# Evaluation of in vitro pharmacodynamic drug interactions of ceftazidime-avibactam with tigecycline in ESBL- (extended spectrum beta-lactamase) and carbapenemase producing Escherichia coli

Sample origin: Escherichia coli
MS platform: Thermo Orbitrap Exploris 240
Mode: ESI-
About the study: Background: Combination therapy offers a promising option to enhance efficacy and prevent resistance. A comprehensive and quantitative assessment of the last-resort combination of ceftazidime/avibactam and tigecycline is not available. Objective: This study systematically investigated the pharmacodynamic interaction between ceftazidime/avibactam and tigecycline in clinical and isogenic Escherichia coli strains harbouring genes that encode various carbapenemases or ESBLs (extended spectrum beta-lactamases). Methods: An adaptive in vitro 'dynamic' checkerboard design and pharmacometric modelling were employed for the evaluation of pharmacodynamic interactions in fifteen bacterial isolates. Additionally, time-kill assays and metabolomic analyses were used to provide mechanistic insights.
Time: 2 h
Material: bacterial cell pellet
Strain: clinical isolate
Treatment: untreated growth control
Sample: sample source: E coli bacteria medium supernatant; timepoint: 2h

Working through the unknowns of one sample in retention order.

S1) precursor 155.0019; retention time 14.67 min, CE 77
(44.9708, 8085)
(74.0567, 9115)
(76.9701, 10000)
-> Best ion formula, uncertain: C3H7O5S-.

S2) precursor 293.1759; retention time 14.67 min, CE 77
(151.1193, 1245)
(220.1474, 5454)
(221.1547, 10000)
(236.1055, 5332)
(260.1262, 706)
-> Candidate ion formulas, none certain: C17H25O4- (80% of fragment height). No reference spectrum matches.

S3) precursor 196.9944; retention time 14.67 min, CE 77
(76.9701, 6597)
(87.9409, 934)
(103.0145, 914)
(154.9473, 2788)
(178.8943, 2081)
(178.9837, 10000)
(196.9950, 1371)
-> Likely inorganic or metal-containing ion.

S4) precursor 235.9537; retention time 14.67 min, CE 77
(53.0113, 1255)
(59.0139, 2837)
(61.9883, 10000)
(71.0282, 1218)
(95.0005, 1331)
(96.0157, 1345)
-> Likely inorganic or metal-containing ion. This scan alone may not settle the call.

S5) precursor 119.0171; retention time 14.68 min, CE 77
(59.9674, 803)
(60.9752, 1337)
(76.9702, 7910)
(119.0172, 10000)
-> Best ion formula, uncertain: C4H7O2S-. Class: Sulfonyls.
Assigned peaks: 60.9752: CHOS- (C3H6O lost); 76.9702: CHO2S- (C3H6 lost); 119.0172: C4H7O2S- precursor

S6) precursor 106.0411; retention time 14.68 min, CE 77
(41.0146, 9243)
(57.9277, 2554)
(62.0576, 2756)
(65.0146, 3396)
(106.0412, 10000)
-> C5H4N3-; most likely C5H5N3 as [M-H]-. No structure assigned.
Assigned peaks: 65.0146: C3HN2- (C2H3N lost); 106.0412: C5H4N3- precursor

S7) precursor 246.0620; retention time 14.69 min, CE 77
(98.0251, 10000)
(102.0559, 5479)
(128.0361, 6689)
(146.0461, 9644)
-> Likely N(2)-Succinylglutamate, O=C(O)CCC(=O)NC(CCC(=O)O)C(=O)O (C9H13NO7, [M-H]-). Class: Carboxylic acids and derivatives.
Candidates for C9H13NO7 [M-H]-, with the chance of each: N(2)-Succinylglutamate, O=C(O)CCC(=O)NC(CCC(=O)O)C(=O)O: 71%; other: 29%
Assigned peaks: 98.0251: C4H4NO2-; 102.0559: C4H8NO2-; 128.0361: C5H6NO3-; 146.0461: C5H8NO4- (*NC(CCC(=O)O)C(=O)O)

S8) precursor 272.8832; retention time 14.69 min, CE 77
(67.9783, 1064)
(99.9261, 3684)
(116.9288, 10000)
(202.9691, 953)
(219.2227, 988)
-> Likely inorganic or metal-containing ion.

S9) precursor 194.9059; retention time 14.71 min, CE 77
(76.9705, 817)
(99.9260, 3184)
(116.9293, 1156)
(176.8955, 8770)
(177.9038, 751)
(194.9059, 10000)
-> Likely inorganic or metal-containing ion.

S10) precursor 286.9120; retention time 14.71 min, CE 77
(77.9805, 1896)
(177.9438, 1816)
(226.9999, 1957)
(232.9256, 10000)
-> Likely inorganic or metal-containing ion.

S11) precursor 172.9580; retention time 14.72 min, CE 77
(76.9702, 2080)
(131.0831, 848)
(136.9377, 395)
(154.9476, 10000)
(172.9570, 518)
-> Best ion formula, uncertain: C2H5O5S2-. This scan alone may not settle the call.
Assigned peaks: 76.9702: CHO2S- (CH4O3S lost); 154.9476: C2H3O4S2- (H2O lost); 172.9570: C2H5O5S2- precursor

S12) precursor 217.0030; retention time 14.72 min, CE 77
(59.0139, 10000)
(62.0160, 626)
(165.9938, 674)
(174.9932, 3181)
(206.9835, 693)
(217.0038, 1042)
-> Precursor loses C2H2O to 174.9932. Candidate ion formulas, none certain: C4H11O6P2- (67% of fragment height). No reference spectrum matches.

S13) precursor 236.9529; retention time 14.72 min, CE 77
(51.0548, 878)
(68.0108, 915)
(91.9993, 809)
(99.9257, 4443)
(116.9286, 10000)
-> Likely inorganic or metal-containing ion. This scan alone may not settle the call.

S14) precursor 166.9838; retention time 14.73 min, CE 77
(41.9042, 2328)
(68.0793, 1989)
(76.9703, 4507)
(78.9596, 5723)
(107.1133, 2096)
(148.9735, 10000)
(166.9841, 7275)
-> Best ion formula, uncertain: C4H7O3S2-. This scan alone may not settle the call.
Assigned peaks: 76.9703: CHO2S- (C3H6OS lost); 148.9735: C4H5O2S2- (H2O lost); 166.9841: C4H7O3S2- precursor

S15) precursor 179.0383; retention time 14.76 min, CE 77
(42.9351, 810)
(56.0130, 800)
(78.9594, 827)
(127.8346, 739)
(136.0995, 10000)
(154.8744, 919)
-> Best ion formula, uncertain: C6H11O4S-. Another ion of the same compound would help confirm this. Some main peaks are unassigned, so the spectrum may be mixed. The spectrum may be mixed.

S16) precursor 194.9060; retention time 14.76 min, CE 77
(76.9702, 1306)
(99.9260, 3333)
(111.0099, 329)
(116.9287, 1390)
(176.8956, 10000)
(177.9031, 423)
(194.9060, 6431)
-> Likely inorganic or metal-containing ion.

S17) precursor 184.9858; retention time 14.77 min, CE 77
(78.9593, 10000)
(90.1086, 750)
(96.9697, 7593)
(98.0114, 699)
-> Tentatively 3-phosphoglyceric acid, O=C(O)C(O)COP(=O)(O)O or a related isomer (C3H7O7P, [M-H]-).
Candidates for C3H7O7P [M-H]-, with the chance of each: 3-phosphoglyceric acid, O=C(O)C(O)COP(=O)(O)O: 48%; 2-phosphoglyceric acid, O=C(O)C(CO)OP(=O)(O)O: 15%; other: 37%
Assigned peaks: 78.9593: O3P-; 96.9697: H2O4P- (C3H4O3 lost)

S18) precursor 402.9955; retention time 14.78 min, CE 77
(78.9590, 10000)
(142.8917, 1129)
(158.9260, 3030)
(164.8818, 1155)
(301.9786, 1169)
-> Likely Uridine 5'-diphosphate, O=c1ccn(C2OC(COP(=O)(O)OP(=O)(O)O)C(O)C2O)c(=O)[nH]1 or a close isomer (C9H14N2O12P2, [M-H]-). Class: Pyrimidine nucleotides.
Candidates for C9H14N2O12P2 [M-H]-, with the chance of each: Uridine 5'-diphosphate, O=c1ccn(C2OC(COP(=O)(O)OP(=O)(O)O)C(O)C2O)c(=O)[nH]1: 48%; O=c1ccn(C2OC(CO)C(OP(=O)(O)OP(=O)(O)O)C2O)c(=O)[nH]1: 10%; O=c1ccn(C2OC(COP(=O)(O)O)C(OP(=O)(O)O)C2O)c(=O)[nH]1: 6%; other: 36%
Assigned peaks: 78.9590: O3P-

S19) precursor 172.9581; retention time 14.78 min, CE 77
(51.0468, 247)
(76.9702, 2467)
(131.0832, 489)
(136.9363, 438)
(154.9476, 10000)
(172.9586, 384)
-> Best ion formula, uncertain: C2H5O5S2-. This scan alone may not settle the call.
Assigned peaks: 76.9702: CHO2S- (CH4O3S lost); 154.9476: C2H3O4S2- (H2O lost); 172.9586: C2H5O5S2- precursor
